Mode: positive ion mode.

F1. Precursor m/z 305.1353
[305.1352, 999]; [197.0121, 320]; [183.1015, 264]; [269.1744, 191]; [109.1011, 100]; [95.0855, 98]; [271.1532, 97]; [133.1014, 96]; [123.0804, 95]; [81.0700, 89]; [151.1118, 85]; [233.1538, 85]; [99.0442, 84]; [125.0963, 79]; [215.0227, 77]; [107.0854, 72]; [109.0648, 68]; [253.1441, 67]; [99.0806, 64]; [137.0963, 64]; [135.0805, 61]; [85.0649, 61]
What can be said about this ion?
C15H22NaO5+; most likely C15H22O5 as [M+Na]+. No structure assigned. Confidence 0.81. Elutes at 2.6 min.
Peaks: 81.0700 = C6H9+; 85.0649 = C5H9O+; 95.0855 = C7H11+; 99.0442 = C5H7O2+; 99.0806 = C6H11O+; 107.0854 = C8H11+ (loss of C7H11NaO5); 109.0648 = C7H9O+ (loss of C8H13NaO4); 109.1011 = C8H13+ (loss of C7H9NaO5); 123.0804 = C8H11O+ (loss of C7H11NaO4); 125.0963 = C8H13O+ (loss of C7H9NaO4); 133.1014 = C10H13+ (loss of C5H9NaO5); 135.0805 = C9H11O+ (loss of C6H11NaO4); 137.0963 = C9H13O+ (loss of C6H9NaO4); 151.1118 = C10H15O+ (loss of C5H7NaO4); 183.1015 = C10H15O3+ (loss of C5H7NaO2); 253.1441 = C14H21O4+ (loss of CHNaO); 305.1352 = C15H22NaO5+ precursor

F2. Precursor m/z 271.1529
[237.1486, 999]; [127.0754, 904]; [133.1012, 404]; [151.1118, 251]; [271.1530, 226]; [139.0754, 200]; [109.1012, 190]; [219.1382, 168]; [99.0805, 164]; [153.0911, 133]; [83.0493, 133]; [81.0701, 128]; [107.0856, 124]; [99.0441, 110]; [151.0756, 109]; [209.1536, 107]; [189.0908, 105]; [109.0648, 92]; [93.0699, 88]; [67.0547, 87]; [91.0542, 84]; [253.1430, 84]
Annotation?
Tentative composition C14H23O5+. A better scan would help confirm this. Confidence 0.69. Elutes at 2.6 min.
Peaks: 67.0547 = C5H7+; 81.0701 = C6H9+ (loss of C8H14O5); 83.0493 = C5H7O+ (loss of C9H16O4); 91.0542 = C7H7+ (loss of C7H16O5); 93.0699 = C7H9+ (loss of C7H14O5); 99.0441 = C5H7O2+ (loss of C9H16O3); 99.0805 = C6H11O+ (loss of C8H12O4); 107.0856 = C8H11+ (loss of C6H12O5); 109.0648 = C7H9O+ (loss of C7H14O4); 109.1012 = C8H13+ (loss of C6H10O5); 127.0754 = C7H11O2+ (loss of C7H12O3); 133.1012 = C10H13+ (loss of C4H10O5); 139.0754 = C8H11O2+ (loss of C6H12O3); 151.0756 = C9H11O2+ (loss of C5H12O3); 151.1118 = C10H15O+ (loss of C4H8O4); 153.0911 = C9H13O2+ (loss of C5H10O3); 189.0908 = C12H13O2+ (loss of C2H10O3); 209.1536 = C13H21O2+ (loss of CH2O3); 253.1430 = C14H21O4+ (loss of H2O); 271.1530 = C14H23O5+ precursor

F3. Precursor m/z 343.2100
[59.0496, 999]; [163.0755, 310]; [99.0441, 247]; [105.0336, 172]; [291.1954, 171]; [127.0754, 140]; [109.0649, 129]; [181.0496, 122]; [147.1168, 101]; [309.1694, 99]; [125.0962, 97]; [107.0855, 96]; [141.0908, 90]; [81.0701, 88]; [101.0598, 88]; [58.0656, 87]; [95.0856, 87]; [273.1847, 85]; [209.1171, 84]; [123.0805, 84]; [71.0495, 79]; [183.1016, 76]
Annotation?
Tentative composition C18H31O6+. Confidence 0.78. Elutes at 2.6 min.
Peaks: 59.0496 = C3H7O+; 71.0495 = C4H7O+; 81.0701 = C6H9+; 95.0856 = C7H11+; 99.0441 = C5H7O2+; 101.0598 = C5H9O2+; 105.0336 = C7H5O+; 107.0855 = C8H11+; 109.0649 = C7H9O+; 123.0805 = C8H11O+; 125.0962 = C8H13O+; 127.0754 = C7H11O2+; 141.0908 = C8H13O2+; 147.1168 = C11H15+ (loss of C7H16O6); 163.0755 = C10H11O2+ (loss of C8H20O4); 181.0496 = C9H9O4+ (loss of C9H22O2); 183.1016 = C10H15O3+ (loss of C8H16O3); 209.1171 = C12H17O3+ (loss of C6H14O3); 309.1694 = C17H25O5+ (loss of CH6O)

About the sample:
Species: Homo sapiens
Acquired on: Q Exactive
Sample: method: C18 reverse phase, positive ESI, Q Exactive; time: day 6; extract: ethanol-water (9:1); material: oral cavity swab
Accession: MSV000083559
